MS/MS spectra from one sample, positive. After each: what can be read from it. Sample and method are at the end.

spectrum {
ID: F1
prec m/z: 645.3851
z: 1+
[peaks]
433.3316:25 C27H45O4+;
416.3238:17;
415.3208:100 C27H43O3+;
397.3104:66;
379.2997:33;
361.2885:12;
355.2663:15;
281.2254:21 C21H29+;
255.2113:14 C19H27+;
253.1952:55 C19H25+;
227.1796:11 C17H23+;
215.1796:14 C16H23+;
213.1644:18 C16H21+;
199.1483:13 C15H19+;
161.1324:12 C12H17+;
159.1168:15 C12H15+;
159.1017:25 C8H15O3+;
147.1167:14 C11H15+;
145.1009:17 C11H13+;
141.0907:18 C8H13O2+;
135.1167:15 C10H15+;
131.0703:11 C6H11O3+;
121.1011:15 C9H13+;
109.1013:12 C8H13+;
107.0854:18 C8H11+;
95.0855:16 C7H11+;
83.0492:11 C5H7O+;
81.0700:15 C6H9+
}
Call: Best ion formula, uncertain: C33H57O12+. Estimated probability 0.59. Observed at 4.2 min.

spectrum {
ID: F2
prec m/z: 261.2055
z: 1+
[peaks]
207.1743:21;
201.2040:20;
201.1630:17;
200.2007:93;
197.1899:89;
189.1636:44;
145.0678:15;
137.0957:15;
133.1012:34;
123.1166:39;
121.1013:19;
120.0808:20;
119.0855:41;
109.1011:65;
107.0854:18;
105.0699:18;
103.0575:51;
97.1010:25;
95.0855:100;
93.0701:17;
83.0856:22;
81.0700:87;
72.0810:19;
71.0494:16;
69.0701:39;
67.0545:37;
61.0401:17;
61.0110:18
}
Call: Losses from the precursor: 3 H2O to 207.1743, CH2O2 + H2O to 197.1899. Fragments with one fitting formula: 120.0808 C8H10N+, 97.1010 C7H13+, 83.0856 C6H11+, 72.0810 C4H10N+, 71.0494 C4H7O+, 69.0701 C5H9+. No formula scored well. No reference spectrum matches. Observed at 4.2 min.

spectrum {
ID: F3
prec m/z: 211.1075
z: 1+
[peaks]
211.1076:100 precursor;
194.0924:2;
164.0820:1;
147.1169:1;
133.1010:1;
114.0548:6 C5H8NO2+ (C5H7NO lost);
111.0440:1 C6H7O2+;
98.0600:6 C5H8NO+;
95.0856:1 C7H11+;
86.0601:16 C4H8NO+;
81.0699:1 C6H9+;
70.0654:24 C4H8N+;
67.0544:1 C5H7+
}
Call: Tentatively Cyclic-Pro-hyp, O=C1C2CC(O)CN2C(=O)C2CCCN12 or a related isomer (C10H14N2O3, [M+H]+). Likely class: Carboxylic acids and derivatives. Estimated probability 0.60. Observed at 4.2 min.
Chance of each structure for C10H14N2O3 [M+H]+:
Cyclic-Pro-hyp, O=C1C2CC(O)CN2C(=O)C2CCCN12 60%
something else 40%

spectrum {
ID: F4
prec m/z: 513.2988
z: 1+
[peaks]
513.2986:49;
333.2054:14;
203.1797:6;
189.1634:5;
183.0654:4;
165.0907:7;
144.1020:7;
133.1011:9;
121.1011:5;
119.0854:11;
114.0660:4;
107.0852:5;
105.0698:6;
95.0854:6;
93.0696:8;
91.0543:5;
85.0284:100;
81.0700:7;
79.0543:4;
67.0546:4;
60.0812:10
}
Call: Candidate ion formulas, none certain: C26H45N2O6S+ (score 0.61, explains 97%). Assuming C26H45N2O6S+: main product ions: 333.2054 C20H29O4+, 203.1797 C15H23+, 189.1634 C14H21+, 183.0654 C9H11O4+, 165.0907 C10H13O2+, 144.1020 C7H14NO2+, 133.1011 C10H13+, 121.1011 C9H13+, 119.0854 C9H11+, 107.0852 C8H11+, 105.0698 C8H9+, 95.0854 C7H11+, 93.0696 C7H9+, 91.0543 C7H7+, 85.0284 C4H5O2+, 81.0700 C6H9+, 79.0543 C6H7+, 67.0546 C5H7+, 60.0812 C3H10N+. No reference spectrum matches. Observed at 4.2 min.

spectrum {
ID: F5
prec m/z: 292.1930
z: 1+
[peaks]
292.1933:9 precursor;
275.1659:5;
275.1310:9;
274.1463:5;
246.1515:14 C12H24NO2S+ (C2H6O lost);
229.1251:5 C12H21O2S+ (C2H9NO lost);
161.1323:5 C12H17+;
149.0598:11;
137.1324:5 C10H17+;
135.1165:5 C10H15+;
133.1009:5 C10H13+;
123.1167:6 C9H15+;
121.1010:4 C9H13+;
119.0855:5 C9H11+;
109.1012:6 C8H13+;
107.0854:6 C8H11+;
105.0005:7 C3H5O2S+;
95.0855:11 C7H11+;
94.0321:90 C2H8NOS+;
93.0697:4 C7H9+;
84.0809:4 C5H10N+;
83.0854:7 C6H11+;
81.0699:13 C6H9+;
77.0057:100 C2H5OS+;
76.0217:15 C2H6NS+;
69.0702:12 C5H9+;
61.0400:7;
57.0704:4 C4H9+
}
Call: C14H30NO3S+; most likely C14H29NO3S as [M+H]+. No structure assigned. A better scan would help confirm this. Estimated probability 0.71. Observed at 4.2 min.

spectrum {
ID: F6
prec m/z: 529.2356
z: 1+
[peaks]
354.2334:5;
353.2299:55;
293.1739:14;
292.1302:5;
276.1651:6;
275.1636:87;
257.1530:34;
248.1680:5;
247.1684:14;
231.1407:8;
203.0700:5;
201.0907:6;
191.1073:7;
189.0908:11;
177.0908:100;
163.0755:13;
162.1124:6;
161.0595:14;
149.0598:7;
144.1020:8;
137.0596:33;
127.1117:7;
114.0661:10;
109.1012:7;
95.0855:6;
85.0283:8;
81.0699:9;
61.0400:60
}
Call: Fragments with one fitting formula: 162.1124 C7H16NO3+, 144.1020 C7H14NO2+, 127.1117 C8H15O+, 114.0661 C4H8N3O+, 109.1012 C8H13+, 95.0855 C7H11+, 85.0283 C4H5O2+, 81.0699 C6H9+. Candidate ion formulas, none certain: C28H37N2O6S+ (score 0.30, explains 96%). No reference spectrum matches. Observed at 4.1 min.

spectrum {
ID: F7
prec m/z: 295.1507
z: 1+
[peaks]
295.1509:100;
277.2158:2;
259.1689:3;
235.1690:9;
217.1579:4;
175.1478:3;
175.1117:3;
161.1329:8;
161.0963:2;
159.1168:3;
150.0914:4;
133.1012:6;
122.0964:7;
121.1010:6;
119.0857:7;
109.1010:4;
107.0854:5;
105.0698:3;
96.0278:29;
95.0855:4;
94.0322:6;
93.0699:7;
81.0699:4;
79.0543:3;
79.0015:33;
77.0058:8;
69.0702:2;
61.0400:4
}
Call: Ion formula C14H24NaO5+; adduct and structure open. Another ion of the same compound would help confirm this. Observed at 4.2 min.

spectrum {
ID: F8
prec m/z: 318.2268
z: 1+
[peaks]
265.1792:100 C16H25O3+ (2 H2O + NH3 lost);
247.1692:51 C16H23O2+ (H9NO3 lost);
223.1695:34 C14H23O2+ (C2H9NO3 lost);
205.1590:37 C14H21O+;
201.0544:99;
187.1482:44 C14H19+;
163.1480:59 C12H19+;
151.1120:36 C10H15O+;
149.0959:48 C10H13O+;
145.1013:29 C11H13+;
135.1169:31 C10H15+;
133.1014:32 C10H13+;
131.0856:43 C10H11+;
129.0547:37 C6H9O3+;
125.0596:42 C7H9O2+;
121.1011:62 C9H13+;
119.0854:42 C9H11+;
109.1011:31 C8H13+;
107.0855:78 C8H11+;
105.0698:55 C8H9+;
99.0804:83 C6H11O+;
95.0855:66 C7H11+;
93.0698:64 C7H9+;
81.0699:74 C6H9+;
79.0543:51 C6H7+;
71.0858:72 C5H11+;
67.0545:38 C5H7+;
61.0401:28
}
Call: C16H32NO5+; most likely C16H28O5 as [M+NH4]+. No structure assigned. A better scan would help confirm this. Estimated probability 0.74. Observed at 4.2 min.

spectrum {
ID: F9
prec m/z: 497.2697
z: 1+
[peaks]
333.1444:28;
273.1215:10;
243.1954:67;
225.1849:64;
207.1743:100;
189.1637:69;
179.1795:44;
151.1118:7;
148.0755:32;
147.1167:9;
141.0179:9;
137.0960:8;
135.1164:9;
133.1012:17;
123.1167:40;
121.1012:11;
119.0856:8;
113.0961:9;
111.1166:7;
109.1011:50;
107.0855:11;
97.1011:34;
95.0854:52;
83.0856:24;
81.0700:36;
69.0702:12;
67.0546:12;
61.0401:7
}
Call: Fragments with one fitting formula: 151.1118 C10H15O+, 147.1167 C11H15+, 137.0960 C9H13O+, 135.1164 C10H15+, 133.1012 C10H13+, 123.1167 C9H15+, 121.1012 C9H13+, 119.0856 C9H11+, 113.0961 C7H13O+, 111.1166 C8H15+, 109.1011 C8H13+, 107.0855 C8H11+, 97.1011 C7H13+, 95.0854 C7H11+, 83.0856 C6H11+, 81.0700 C6H9+, 69.0702 C5H9+, 67.0546 C5H7+. Candidate ion formulas, none certain: C21H41N2O11+ (score 0.36, explains 95%). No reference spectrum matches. Observed at 4.2 min.

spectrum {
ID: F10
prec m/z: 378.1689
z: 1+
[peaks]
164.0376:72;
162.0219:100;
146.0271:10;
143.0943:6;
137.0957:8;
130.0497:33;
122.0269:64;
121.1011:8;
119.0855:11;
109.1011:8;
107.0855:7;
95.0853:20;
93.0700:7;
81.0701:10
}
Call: Fragments with one fitting formula: 130.0497 C5H8NO3+, 121.1011 C9H13+, 119.0855 C9H11+, 109.1011 C8H13+, 107.0855 C8H11+, 95.0853 C7H11+, 93.0700 C7H9+, 81.0701 C6H9+. Candidate ion formulas, none certain: C15H28N3O6S+ (score 0.47, explains 100%). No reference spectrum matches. Observed at 4.1 min.

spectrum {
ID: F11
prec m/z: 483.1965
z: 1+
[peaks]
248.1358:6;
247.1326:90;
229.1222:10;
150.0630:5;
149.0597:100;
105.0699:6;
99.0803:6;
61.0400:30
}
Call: Candidate ion formulas, none certain: C22H31N2O10+ (score 0.53, explains 92%). Top candidate: [M+H]+ of C22H30N2O10. Assuming C22H31N2O10+: assigned ions: 247.1326 C15H19O3+, 229.1222 C15H17O2+, 149.0597 C9H9O2+, 105.0699 C8H9+, 99.0803 C6H11O+. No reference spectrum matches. Observed at 4.1 min.

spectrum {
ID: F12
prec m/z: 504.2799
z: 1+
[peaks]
504.2797:15 precursor;
329.2520:9;
328.2477:92 C18H34NO4+;
269.1743:15 C15H25O4+;
227.0702:11 C14H11O3+;
169.0647:6 C12H9O+;
167.1431:6 C11H19O+;
149.1324:6 C11H17+;
85.0284:100 C4H5O2+;
83.0856:6 C6H11+;
69.0701:9 C5H9+;
60.0812:12 C3H10N+
}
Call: Best ion formula, uncertain: C24H42NO10+. A better scan would help confirm this. Estimated probability 0.77. Observed at 4.2 min.

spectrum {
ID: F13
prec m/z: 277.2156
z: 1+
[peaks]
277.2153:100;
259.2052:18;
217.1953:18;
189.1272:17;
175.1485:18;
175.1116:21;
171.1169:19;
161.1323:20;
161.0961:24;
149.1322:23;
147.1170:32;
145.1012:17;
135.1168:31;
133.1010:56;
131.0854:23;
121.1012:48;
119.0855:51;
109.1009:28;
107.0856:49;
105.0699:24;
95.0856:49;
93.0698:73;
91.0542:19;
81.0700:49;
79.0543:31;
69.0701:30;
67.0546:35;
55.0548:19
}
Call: Losses from the precursor: H2O to 259.2052, C2H4O2 to 217.1953. Fragments with one fitting formula: 161.1323 C12H17+, 149.1322 C11H17+, 147.1170 C11H15+, 145.1012 C11H13+, 135.1168 C10H15+, 133.1010 C10H13+, 131.0854 C10H11+, 121.1012 C9H13+, 119.0855 C9H11+, 109.1009 C8H13+, 107.0856 C8H11+, 105.0699 C8H9+, 95.0856 C7H11+, 93.0698 C7H9+, 91.0542 C7H7+, 81.0700 C6H9+, 79.0543 C6H7+, 69.0701 C5H9+, 67.0546 C5H7+, 55.0548 C4H7+. No formula scored well. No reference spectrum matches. Observed at 4.2 min.

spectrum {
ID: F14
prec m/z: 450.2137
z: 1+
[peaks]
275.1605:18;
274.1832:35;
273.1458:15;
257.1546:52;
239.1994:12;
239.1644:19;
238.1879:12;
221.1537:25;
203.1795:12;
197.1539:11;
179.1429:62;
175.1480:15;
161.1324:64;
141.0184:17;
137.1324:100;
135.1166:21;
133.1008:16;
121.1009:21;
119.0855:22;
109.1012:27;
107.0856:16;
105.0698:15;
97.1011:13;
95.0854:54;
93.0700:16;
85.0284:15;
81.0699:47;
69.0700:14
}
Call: Losses from the precursor: C6H8O6 to 274.1832. Fragments with one fitting formula: 161.1324 C12H17+, 141.0184 C6H5O4+, 137.1324 C10H17+, 135.1166 C10H15+, 133.1008 C10H13+, 121.1009 C9H13+, 119.0855 C9H11+, 109.1012 C8H13+, 107.0856 C8H11+, 105.0698 C8H9+, 97.1011 C7H13+, 95.0854 C7H11+, 93.0700 C7H9+, 85.0284 C4H5O2+, 81.0699 C6H9+, 69.0700 C5H9+. No formula scored well. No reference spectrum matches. Observed at 4.3 min.

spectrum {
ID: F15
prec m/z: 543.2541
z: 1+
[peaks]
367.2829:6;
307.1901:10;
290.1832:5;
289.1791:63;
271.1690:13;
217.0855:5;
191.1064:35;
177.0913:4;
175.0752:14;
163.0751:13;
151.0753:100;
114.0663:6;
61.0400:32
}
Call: Candidate ion formulas, none certain: C25H39N2O11+ (score 0.53, explains 94%). Assuming C25H39N2O11+: assigned ions: 367.2829 C22H39O4+, 307.1901 C18H27O4+, 289.1791 C18H25O3+, 271.1690 C18H23O2+, 217.0855 C13H13O3+, 191.1064 C12H15O2+, 177.0913 C11H13O2+, 175.0752 C11H11O2+, 163.0751 C10H11O2+, 151.0753 C9H11O2+. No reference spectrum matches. Observed at 4.3 min.

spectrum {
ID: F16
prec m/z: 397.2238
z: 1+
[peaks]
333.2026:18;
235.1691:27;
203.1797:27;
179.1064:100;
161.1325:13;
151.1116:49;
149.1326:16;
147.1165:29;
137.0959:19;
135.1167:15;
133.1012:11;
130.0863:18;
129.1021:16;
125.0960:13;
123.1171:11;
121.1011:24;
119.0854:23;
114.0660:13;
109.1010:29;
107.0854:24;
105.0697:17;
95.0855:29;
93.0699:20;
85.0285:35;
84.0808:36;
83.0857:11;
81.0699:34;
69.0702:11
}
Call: Fragments with one fitting formula: 161.1325 C12H17+, 151.1116 C10H15O+, 149.1326 C11H17+, 147.1165 C11H15+, 137.0959 C9H13O+, 135.1167 C10H15+, 133.1012 C10H13+, 130.0863 C6H12NO2+, 129.1021 C6H13N2O+, 125.0960 C8H13O+, 123.1171 C9H15+, 121.1011 C9H13+, 119.0854 C9H11+, 114.0660 C4H8N3O+, 109.1010 C8H13+, 107.0854 C8H11+, 105.0697 C8H9+, 95.0855 C7H11+, 93.0699 C7H9+, 85.0285 C4H5O2+, 84.0808 C5H10N+, 83.0857 C6H11+, 81.0699 C6H9+, 69.0702 C5H9+. Candidate ion formulas, none certain: C22H29N4O3+ (score 0.12, explains 96%). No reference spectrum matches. Observed at 4.2 min.

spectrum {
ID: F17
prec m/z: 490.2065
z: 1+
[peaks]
315.1526:9;
314.1738:36 C19H24NO3+;
277.1761:8;
237.1841:6 C15H25O2+;
230.0894:8;
229.0858:100 C14H13O3+;
227.0701:5 C14H11O3+;
201.0906:13 C13H13O2+;
197.0594:16 C13H9O2+;
169.0647:42 C12H9O+;
164.1063:7 C10H14NO+;
149.0233:6 C8H5O3+;
141.0699:7 C11H9+;
131.0490:5 C9H7O+;
121.1012:5 C9H13+;
119.0858:4 C9H11+;
114.0659:6;
112.0756:64 C6H10NO+;
111.1167:5 C8H15+;
109.1011:5 C8H13+;
95.0855:5 C7H11+;
86.0964:9 C5H12N+;
85.0285:9 C4H5O2+;
84.0807:9 C5H10N+;
81.0701:5 C6H9+;
69.0701:20 C5H9+;
61.0401:10
}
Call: C25H32NO9+; most likely C25H31NO9 as [M+H]+. No structure assigned. Estimated probability 0.85. Observed at 4.1 min.
Chance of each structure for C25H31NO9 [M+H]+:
COc1cc(C=CC=CC=CC(=O)N2CCCCC2)ccc1OC1OC(C(=O)O)C(O)C(O)C1O (in silico) 15%
something else 85%

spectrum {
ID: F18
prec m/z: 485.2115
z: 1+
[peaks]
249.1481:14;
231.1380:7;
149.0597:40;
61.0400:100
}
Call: Candidate ion formulas, none certain: C22H33N2O10+ (score 0.20, explains 89%). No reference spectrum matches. Observed at 4.3 min.

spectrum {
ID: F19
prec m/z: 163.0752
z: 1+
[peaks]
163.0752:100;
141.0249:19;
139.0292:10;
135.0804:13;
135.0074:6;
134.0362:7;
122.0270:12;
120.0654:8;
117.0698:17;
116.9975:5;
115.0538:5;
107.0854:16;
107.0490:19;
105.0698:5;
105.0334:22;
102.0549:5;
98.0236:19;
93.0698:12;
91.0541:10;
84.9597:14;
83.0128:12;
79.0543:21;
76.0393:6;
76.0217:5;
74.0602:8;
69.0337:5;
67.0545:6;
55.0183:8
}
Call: Losses from the precursor: CO to 135.0804, CH2O2 to 117.0698. Fragments with one fitting formula: 135.0804 C9H11O+, 117.0698 C9H9+, 115.0538 C9H7+, 107.0854 C8H11+, 107.0490 C7H7O+, 105.0698 C8H9+, 93.0698 C7H9+, 91.0541 C7H7+, 83.0128 C4H3O2+, 79.0543 C6H7+, 69.0337 C4H5O+, 67.0545 C5H7+, 55.0183 C3H3O+. No formula scored well. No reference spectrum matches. Observed at 4.1 min.

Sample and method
Species: Homo sapiens
Mass spectrometer: Q Exactive
Material: urine
Clinical group: type 1 diabetes, overweight
Method: C18 RP-UHPLC, positive mode, Q Exactive
Study: IIN - Seed Urine Data
Keywords: Urine, Diabetes, Human
Accession: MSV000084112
